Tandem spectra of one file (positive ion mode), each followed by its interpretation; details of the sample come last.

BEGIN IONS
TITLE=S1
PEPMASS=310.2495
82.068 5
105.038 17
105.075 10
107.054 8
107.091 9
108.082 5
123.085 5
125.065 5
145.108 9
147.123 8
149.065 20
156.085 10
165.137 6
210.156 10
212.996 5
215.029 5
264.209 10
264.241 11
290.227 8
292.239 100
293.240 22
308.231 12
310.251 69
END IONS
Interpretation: Mass differences fit H2O to 292.239. Formula candidates: C17H32N3O2+, score 0.74. If right, neutral C17H31N3O2, [M+H]+. If C17H32N3O2+: fragment formulas: 292.239 C17H30N3O+, 264.241 C16H30N3+, 264.209 C15H26N3O+, 165.137 C10H17N2+, 108.082 C7H10N+. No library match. Elutes at 250 s.

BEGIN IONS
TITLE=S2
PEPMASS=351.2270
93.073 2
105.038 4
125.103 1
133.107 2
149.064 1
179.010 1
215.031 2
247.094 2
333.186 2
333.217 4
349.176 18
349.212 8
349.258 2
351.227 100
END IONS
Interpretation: Ion formula probably C19H31N2O4+. This ion alone may not settle the call. Elutes at 254 s.

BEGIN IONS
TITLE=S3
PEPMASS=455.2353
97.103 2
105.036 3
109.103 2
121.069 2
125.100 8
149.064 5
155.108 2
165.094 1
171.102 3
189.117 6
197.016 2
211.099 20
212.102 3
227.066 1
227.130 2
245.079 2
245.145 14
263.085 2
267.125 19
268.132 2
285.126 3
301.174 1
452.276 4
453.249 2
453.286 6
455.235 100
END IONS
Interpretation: By mass alone: 109.103 C8H13+, 97.103 C7H13+. No formula scored well. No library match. Elutes at 289 s.

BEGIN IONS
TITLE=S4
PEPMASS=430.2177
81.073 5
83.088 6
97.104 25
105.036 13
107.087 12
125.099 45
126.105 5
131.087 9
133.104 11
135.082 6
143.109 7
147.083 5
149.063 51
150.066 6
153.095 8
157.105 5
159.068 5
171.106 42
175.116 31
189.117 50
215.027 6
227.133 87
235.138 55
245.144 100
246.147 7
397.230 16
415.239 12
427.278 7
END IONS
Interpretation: By mass alone: 143.109 C8H15O2+, 107.087 C8H11+. Formula candidates: C23H32N3O3S+, score 0.10. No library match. Elutes at 288 s.

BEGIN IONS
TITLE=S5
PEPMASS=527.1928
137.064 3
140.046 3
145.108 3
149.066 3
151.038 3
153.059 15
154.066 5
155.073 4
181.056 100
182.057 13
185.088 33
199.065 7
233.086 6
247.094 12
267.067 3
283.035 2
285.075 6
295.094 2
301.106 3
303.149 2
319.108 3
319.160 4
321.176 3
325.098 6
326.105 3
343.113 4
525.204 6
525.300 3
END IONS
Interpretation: Ion formula probably C26H32NaO10+. The call may need more than this one scan. Elutes at 226 s.

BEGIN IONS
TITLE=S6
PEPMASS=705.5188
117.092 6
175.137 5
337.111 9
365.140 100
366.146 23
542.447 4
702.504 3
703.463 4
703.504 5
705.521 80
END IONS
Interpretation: Formula candidates: C37H74N2O8P+, score 0.09. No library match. Elutes at 522 s.

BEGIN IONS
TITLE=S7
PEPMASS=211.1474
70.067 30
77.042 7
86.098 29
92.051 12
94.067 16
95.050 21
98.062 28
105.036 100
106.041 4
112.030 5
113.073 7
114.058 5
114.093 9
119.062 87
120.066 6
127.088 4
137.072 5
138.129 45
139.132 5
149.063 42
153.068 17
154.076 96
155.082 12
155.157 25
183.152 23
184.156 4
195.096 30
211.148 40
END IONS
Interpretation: Mass differences fit CO to 183.152. By mass alone: 138.129 C9H16N+, 113.073 C5H9N2O+, 94.067 C6H8N+, 86.098 C5H12N+, 70.067 C4H8N+. No formula scored well. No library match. Elutes at 167 s.

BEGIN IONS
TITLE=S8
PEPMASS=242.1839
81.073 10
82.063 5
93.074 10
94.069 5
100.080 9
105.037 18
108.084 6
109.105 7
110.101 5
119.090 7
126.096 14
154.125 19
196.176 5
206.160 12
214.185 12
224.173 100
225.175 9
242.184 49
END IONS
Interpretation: Mass differences fit H2O to 224.173. No formula scored well. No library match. Elutes at 255 s.

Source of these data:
Sample origin: Homo sapiens
Instrument: maXis
Preparation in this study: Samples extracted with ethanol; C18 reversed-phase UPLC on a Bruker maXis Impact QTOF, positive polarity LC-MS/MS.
Method: C18 RP-UPLC maXis Impact positive mode
Clinical group: healthy late preterm infant
Material: oral cavity swab
Keywords: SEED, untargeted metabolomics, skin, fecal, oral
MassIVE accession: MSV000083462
